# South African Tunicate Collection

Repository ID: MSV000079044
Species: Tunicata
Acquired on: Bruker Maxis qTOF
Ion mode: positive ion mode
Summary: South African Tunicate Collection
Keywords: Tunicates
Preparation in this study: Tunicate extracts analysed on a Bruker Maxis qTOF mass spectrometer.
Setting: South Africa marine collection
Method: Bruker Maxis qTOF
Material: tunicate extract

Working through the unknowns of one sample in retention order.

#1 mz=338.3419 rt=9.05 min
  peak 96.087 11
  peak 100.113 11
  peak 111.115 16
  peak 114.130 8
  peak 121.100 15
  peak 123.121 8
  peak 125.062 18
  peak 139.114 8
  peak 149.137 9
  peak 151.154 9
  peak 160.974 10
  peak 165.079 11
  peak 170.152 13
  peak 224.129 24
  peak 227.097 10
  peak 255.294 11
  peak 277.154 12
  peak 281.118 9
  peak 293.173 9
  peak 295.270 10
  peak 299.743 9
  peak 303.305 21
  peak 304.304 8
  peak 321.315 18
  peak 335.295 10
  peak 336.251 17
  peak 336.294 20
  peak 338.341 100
Best ion formula, uncertain: C22H44NO+.

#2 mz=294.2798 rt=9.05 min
  peak 109.106 12
  peak 122.093 6
  peak 123.082 11
  peak 126.096 6
  peak 133.101 13 [C10H13+ (loss of C9H23NO)]
  peak 136.110 12
  peak 137.134 6
  peak 151.150 5
  peak 152.142 5
  peak 161.060 13
  peak 162.064 7
  peak 167.147 5
  peak 179.070 6
  peak 183.139 7
  peak 195.123 10
  peak 221.118 7
  peak 235.176 6
  peak 237.222 100 [C16H29O+ (loss of C3H7N)]
  peak 238.225 20
  peak 239.125 5
  peak 256.200 7
  peak 268.205 7
  peak 284.204 8
  peak 292.202 7
  peak 292.262 10
  peak 294.280 67 [precursor]
Best ion formula, uncertain: C19H36NO+. (p = 0.58)

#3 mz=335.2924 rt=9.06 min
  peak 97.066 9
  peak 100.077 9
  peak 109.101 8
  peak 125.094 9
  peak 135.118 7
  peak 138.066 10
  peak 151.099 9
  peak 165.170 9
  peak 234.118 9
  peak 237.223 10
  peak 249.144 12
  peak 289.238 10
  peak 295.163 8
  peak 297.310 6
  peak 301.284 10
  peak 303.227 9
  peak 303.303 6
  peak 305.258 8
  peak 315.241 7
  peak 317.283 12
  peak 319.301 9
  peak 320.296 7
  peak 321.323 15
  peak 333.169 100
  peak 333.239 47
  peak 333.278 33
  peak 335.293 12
Losses from the precursor: H2O to 317.283. Low-mass fragments fit 135.118 C10H15+, 109.101 C8H13+, 97.066 C6H9O+.

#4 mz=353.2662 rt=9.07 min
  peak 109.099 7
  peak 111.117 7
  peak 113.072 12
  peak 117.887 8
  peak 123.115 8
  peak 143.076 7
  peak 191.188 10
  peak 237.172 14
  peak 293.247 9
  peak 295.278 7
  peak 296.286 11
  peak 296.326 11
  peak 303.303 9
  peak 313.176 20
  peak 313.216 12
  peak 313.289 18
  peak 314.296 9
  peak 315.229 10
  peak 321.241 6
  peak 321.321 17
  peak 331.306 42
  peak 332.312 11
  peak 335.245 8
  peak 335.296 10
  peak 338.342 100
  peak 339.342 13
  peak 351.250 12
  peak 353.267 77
Low-mass fragments fit 113.072 C5H9N2O+, 111.117 C8H15+.

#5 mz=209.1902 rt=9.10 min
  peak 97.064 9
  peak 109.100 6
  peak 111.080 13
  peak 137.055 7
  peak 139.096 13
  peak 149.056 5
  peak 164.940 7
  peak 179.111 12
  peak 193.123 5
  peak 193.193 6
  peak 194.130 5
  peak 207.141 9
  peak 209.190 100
Best ion formula, uncertain: C14H25O+.

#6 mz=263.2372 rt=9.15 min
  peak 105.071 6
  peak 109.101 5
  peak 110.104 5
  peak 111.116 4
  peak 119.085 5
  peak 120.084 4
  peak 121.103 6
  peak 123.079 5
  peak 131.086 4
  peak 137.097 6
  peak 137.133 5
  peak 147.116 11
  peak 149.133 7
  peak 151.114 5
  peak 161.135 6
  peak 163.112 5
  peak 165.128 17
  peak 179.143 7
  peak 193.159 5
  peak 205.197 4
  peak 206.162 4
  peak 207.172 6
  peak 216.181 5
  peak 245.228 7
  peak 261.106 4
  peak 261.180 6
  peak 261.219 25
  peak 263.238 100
Likely formula C18H30O ([M+H]+, ion C18H31O+).

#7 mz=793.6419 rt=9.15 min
  peak 81.907 6
  peak 110.110 4
  peak 122.063 4
  peak 150.067 5
  peak 168.079 32 [C5H15NO3P+]
  peak 169.079 5
  peak 183.148 5
  peak 184.074 100 [C5H15NO4P+]
  peak 421.254 5
  peak 791.659 13
  peak 793.643 39 [precursor]
Best ion formula, uncertain: C43H90N2O8P+. (p = 0.65)

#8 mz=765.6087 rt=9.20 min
  peak 132.888 4
  peak 184.074 100 [C5H15NO4P+]
  peak 185.074 10
  peak 186.079 8
  peak 284.305 4
  peak 369.219 6
  peak 369.298 5 [C22H41O4+]
  peak 421.256 7
  peak 437.341 6 [C23H50O5P+]
  peak 577.507 5
  peak 577.550 4
  peak 763.315 4
  peak 763.531 4
  peak 763.640 5
  peak 765.607 39 [precursor]
Tentatively the lipid PC 33:0 (C41H82NO8P, [M+NH4]+). (p = 0.64)

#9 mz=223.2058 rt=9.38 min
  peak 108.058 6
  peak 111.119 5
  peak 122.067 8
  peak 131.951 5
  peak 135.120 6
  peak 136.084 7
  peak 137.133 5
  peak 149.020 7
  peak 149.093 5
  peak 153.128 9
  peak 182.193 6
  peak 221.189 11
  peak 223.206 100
Likely formula C15H26O ([M+H]+, ion C15H27O+).

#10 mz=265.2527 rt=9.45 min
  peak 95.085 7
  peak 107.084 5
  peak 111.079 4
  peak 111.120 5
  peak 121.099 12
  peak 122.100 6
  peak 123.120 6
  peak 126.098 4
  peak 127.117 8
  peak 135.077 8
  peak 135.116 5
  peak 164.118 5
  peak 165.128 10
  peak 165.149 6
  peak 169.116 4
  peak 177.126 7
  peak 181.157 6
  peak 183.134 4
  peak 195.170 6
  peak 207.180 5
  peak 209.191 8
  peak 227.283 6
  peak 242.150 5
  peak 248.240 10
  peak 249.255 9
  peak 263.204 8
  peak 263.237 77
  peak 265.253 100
Likely formula C18H32O ([M+H]+, ion C18H33O+).

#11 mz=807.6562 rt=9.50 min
  peak 125.002 6
  peak 168.079 9 [C5H15NO3P+]
  peak 184.074 100 [C5H15NO4P+]
  peak 185.077 13
  peak 419.301 4
  peak 516.337 5
  peak 805.680 6
  peak 807.660 42 [precursor]
Likely formula C44H88NO8P ([M+NH4]+, ion C44H92N2O8P+). (p = 0.79)

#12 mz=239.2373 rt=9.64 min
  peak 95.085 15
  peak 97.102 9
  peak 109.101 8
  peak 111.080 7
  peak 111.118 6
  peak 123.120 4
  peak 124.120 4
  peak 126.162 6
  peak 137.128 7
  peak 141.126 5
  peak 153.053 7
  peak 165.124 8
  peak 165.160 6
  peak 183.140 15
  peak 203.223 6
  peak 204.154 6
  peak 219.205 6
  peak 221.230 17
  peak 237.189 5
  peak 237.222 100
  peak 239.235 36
The ion is C16H31O+. A better scan would help confirm this.

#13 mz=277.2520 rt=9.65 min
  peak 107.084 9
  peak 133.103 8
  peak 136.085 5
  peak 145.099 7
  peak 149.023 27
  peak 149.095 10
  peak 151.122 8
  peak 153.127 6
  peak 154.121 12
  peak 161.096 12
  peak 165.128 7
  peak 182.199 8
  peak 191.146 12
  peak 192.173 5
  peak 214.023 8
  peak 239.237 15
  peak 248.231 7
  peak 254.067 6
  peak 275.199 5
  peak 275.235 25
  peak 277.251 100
The ion is C19H33O+. A better scan would help confirm this.

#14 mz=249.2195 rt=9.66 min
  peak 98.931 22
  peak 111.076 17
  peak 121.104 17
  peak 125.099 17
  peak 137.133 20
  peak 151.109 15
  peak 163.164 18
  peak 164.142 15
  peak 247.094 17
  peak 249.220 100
Best ion formula, uncertain: C15H30NaO+. Another ion of the same compound would help confirm this.

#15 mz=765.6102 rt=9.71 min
  peak 125.001 5 [C2H6O4P+]
  peak 184.035 4
  peak 184.075 100
  peak 185.076 9
  peak 186.080 6
  peak 361.309 4
  peak 367.322 5
  peak 404.321 4
  peak 432.843 4
  peak 452.293 4
  peak 558.320 4
  peak 577.561 4 [C38H73O3+ (loss of C3H13N2O5P)]
  peak 761.594 5
  peak 762.513 7
  peak 762.558 5
  peak 763.617 4
  peak 765.611 54 [precursor]
Tentatively the lipid PC 33:0 (C41H82NO8P, [M+NH4]+). (p = 0.64)

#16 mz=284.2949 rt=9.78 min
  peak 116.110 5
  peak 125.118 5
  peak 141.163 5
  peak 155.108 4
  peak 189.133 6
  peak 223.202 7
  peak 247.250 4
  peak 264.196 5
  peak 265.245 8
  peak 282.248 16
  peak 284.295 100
Best ion formula, uncertain: C18H38NO+.

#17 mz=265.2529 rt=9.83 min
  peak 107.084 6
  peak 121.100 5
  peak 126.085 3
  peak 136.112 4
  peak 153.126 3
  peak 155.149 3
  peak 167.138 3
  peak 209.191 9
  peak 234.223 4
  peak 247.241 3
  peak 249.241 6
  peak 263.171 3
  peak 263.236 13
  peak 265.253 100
Best ion formula, uncertain: C18H33O+.

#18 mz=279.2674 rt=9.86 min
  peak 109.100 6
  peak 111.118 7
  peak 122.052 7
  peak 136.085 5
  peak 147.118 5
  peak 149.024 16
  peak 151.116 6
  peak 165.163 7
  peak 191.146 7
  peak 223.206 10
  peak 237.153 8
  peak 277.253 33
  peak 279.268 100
Losses from the precursor: C4H8 to 223.206. Low-mass fragments fit 111.118 C8H15+.

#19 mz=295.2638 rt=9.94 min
  peak 91.048 4
  peak 95.048 5
  peak 95.087 5 [C7H11+]
  peak 99.043 5 [C5H7O2+ (loss of C14H28)]
  peak 109.097 4
  peak 111.082 8 [C7H11O+ (loss of C12H24O)]
  peak 112.051 5
  peak 149.132 7 [C11H17+ (loss of C8H18O2)]
  peak 153.129 6 [C10H17O+ (loss of C9H18O)]
  peak 155.107 100 [C9H15O2+ (loss of C10H20)]
  peak 156.110 8
  peak 160.085 4
  peak 167.144 7 [C11H19O+ (loss of C8H16O)]
  peak 193.157 6
  peak 197.158 6
  peak 203.107 7
  peak 208.195 5
  peak 238.266 6
  peak 239.126 8
  peak 249.191 6
  peak 277.174 5
  peak 277.256 6
  peak 293.098 5
  peak 293.181 5
  peak 293.205 7
  peak 293.251 9
  peak 295.263 68 [precursor]
Likely formula C19H34O2 ([M+H]+, ion C19H35O2+). (p = 0.79).
Candidates for C19H34O2 [M+H]+, with the chance of each: Sterculic acid, CCCCCCCCC1=C(CCCCCCCC(=O)O)C1, p=0.07 | 5-[(E)-dec-2-enyl]-2,2-dimethyl-5-prop-2-enyl-1,3-dioxane, C=CCC1(CC=CCCCCCCC)COC(C)(C)OC1, p=0.05 | not listed, p=0.88
